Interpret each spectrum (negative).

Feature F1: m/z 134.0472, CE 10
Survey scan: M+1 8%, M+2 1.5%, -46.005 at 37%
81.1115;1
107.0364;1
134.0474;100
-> Composition C5H4N5-; not identified further. This scan alone may not settle the call. Estimated probability 0.97. Retention 0.0 min.
Peaks: 134.0474 = precursor; 107.0364 = C4H3N4- (loss of HCN)

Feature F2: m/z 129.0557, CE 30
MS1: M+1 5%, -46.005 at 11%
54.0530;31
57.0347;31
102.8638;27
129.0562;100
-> Composition C6H9O3-; not identified further. Retention 0.0 min.

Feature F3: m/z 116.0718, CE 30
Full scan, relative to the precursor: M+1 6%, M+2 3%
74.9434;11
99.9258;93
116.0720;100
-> Composition C5H10NO2-; not identified further. This scan alone may not settle the call. Retention 0.0 min.

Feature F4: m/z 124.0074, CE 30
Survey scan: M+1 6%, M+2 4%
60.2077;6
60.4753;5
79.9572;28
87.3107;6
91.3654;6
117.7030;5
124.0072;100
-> Composition C2H6NO3S-; not identified further. This scan alone may not settle the call. Retention 0.0 min.

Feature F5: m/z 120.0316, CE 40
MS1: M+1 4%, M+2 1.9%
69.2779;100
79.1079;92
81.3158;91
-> Ion formula probably C4H2N5-. This scan alone may not settle the call. Some main peaks are unassigned, so the spectrum may be mixed. Retention 0.1 min.

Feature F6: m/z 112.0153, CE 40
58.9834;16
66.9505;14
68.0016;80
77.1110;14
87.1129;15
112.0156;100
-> Likely formula C3H3N3O2 ([M-H]-, ion C3H2N3O2-). Estimated probability 0.83. The spectrum may be mixed. Retention 0.1 min.
Peaks: 112.0156 = precursor; 68.0016 = C2N2O-•
Candidates for C3H3N3O2 [M-H]-, with the chance of each: Nitroimidazole, O=[N+]([O-])c1ncc[nH]1, p=34%; 5-nitro-1H-imidazole, O=[N+]([O-])c1cnc[nH]1, p=4%; not listed, p=62%

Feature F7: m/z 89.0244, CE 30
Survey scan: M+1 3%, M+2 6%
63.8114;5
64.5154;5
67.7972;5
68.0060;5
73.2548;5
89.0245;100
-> Composition C3H5O3-; not identified further. This scan alone may not settle the call. Retention 0.1 min.

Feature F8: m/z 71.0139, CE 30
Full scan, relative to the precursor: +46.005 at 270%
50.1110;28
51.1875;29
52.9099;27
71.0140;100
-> Composition C3H3O2-; not identified further. Another ion of the same compound would help confirm this. Retention 0.2 min.

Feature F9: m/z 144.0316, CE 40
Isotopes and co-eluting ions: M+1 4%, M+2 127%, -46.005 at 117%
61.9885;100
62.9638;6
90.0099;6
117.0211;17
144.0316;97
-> Ion formula probably C6H2N5-. Retention 0.2 min.

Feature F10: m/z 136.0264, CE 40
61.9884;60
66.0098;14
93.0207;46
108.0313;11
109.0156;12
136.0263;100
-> Composition C4H2N5O-; not identified further. Estimated probability 1.00. The spectrum may be mixed. Retention 0.2 min.

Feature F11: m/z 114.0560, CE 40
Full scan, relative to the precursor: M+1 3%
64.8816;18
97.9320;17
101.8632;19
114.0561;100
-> Ion formula probably C5H8NO2-. Retention 0.2 min.

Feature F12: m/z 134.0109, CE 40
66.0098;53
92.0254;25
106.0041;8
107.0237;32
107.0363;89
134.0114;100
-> Unassigned. The spectrum may be mixed. Retention 0.2 min.

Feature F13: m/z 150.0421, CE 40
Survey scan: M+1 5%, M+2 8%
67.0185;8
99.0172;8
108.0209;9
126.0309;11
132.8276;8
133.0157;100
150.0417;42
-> Tentatively guanine, Nc1nc(O)c2[nH]cnc2n1 or a related isomer (C5H5N5O, [M-H]-). Estimated probability 0.69. Retention 0.3 min.
Peaks: 150.0417 = precursor; 108.0209 = C4H2N3O- (loss of CH2N2)
Candidates for C5H5N5O [M-H]-, with the chance of each: guanine, Nc1nc(O)c2[nH]cnc2n1, p=49%; not listed, p=51%

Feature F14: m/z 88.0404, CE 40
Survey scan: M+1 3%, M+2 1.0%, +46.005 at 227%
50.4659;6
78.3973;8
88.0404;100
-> Ion formula probably C3H6NO2-. This scan alone may not settle the call. Retention 0.3 min.

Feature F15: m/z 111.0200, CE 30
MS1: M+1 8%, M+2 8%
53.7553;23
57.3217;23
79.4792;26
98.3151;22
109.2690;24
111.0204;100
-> Ion formula probably C4H3N2O2-. Another ion of the same compound would help confirm this. Retention 0.3 min.

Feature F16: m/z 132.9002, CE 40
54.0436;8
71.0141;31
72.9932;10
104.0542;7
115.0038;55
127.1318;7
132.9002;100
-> No annotation. The spectrum may be mixed. Retention 0.4 min.

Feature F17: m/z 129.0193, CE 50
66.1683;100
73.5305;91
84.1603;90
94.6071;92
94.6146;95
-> Composition C5H5O4-; not identified further. This scan alone may not settle the call. Some main peaks are unassigned, so the spectrum may be mixed. The spectrum may be mixed. Retention 0.4 min.

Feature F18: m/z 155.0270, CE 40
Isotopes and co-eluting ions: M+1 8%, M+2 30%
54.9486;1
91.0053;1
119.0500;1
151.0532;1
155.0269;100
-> Likely formula C8H9ClO ([M-H]-, ion C8H8ClO-). Retention 0.4 min.

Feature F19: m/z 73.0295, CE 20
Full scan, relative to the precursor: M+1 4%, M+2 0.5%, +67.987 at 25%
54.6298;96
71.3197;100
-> Ion formula probably C3H5O2-. May be an in-source fragment. Some main peaks are unassigned, so the spectrum may be mixed. Retention 0.4 min.

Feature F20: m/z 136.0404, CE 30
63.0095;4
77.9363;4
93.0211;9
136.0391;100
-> Ion formula probably C7H6NO2-. Estimated probability 0.51. The spectrum may be mixed. Retention 0.4 min.
Peaks: 136.0391 = precursor; 93.0211 = C5H3NO-•
Candidates for C7H7NO2 [M-H]-, with the chance of each: (4-methoxy-1H-pyridin-2-ylidene)methanone, COC1=CC(=C=O)NC=C1, p=15%; not listed, p=85%

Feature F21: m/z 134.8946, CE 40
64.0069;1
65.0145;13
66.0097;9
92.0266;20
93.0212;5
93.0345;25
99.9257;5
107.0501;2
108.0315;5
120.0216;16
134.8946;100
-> Unknown. The spectrum may be mixed. Retention 0.4 min.

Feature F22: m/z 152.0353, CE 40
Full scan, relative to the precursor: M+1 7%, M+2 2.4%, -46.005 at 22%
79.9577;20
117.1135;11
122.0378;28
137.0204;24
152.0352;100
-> Composition C7H6NO3-; not identified further. Retention 0.4 min.

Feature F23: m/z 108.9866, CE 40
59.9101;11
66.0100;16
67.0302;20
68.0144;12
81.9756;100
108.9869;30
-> Likely formula C4H2N2S ([M-H]-, ion C4HN2S-). Estimated probability 0.89. The spectrum may be mixed. Retention 0.4 min.
Peaks: 108.9869 = precursor; 81.9756 = C3NS- (loss of HCN)

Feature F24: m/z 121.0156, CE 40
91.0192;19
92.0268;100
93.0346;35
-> Ion formula probably C4HN4O-. This scan alone may not settle the call. The spectrum may be mixed. Retention 0.4 min.

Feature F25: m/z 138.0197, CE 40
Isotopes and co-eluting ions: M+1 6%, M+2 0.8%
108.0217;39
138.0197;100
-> [M-H]- of C6H5NO3; best candidate, uncertain: 4-Nitrophenol, O=[N+]([O-])c1ccc(O)cc1. Retention 0.4 min.

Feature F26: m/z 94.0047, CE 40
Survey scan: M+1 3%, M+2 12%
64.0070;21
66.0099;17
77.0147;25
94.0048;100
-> Likely formula C3HN3O ([M-H]-, ion C3N3O-). Retention 0.4 min.

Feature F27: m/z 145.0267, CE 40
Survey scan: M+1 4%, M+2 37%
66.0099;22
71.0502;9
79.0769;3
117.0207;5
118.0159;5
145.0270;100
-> Likely formula C5H2N6 ([M-H]-, ion C5HN6-). Retention 0.5 min.

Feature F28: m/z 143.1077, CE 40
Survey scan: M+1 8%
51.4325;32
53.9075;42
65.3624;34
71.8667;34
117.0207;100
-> Ion formula probably C8H15O2-. May be an in-source fragment. Some main peaks are unassigned, so the spectrum may be mixed. Retention 0.5 min.

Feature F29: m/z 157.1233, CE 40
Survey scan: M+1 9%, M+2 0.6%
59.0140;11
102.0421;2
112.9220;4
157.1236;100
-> Likely formula C9H18O2 ([M-H]-, ion C9H17O2-). Estimated probability 0.85. Retention 0.6 min.
Peaks: 157.1236 = precursor; 59.0140 = C2H3O2- (loss of C7H14)
Candidates for C9H18O2 [M-H]-, with the chance of each: Heptyl acetate, CCCCCCCOC(C)=O, p=32%; not listed, p=68%

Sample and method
MS platform: Thermo Orbitrap Exploris 120
Sample metadata: run type: pooled QC; chromatography: HILIC; Premier ZHILIC column (2.1 × 100 mm, 1.7 μm); material: Colon
Title: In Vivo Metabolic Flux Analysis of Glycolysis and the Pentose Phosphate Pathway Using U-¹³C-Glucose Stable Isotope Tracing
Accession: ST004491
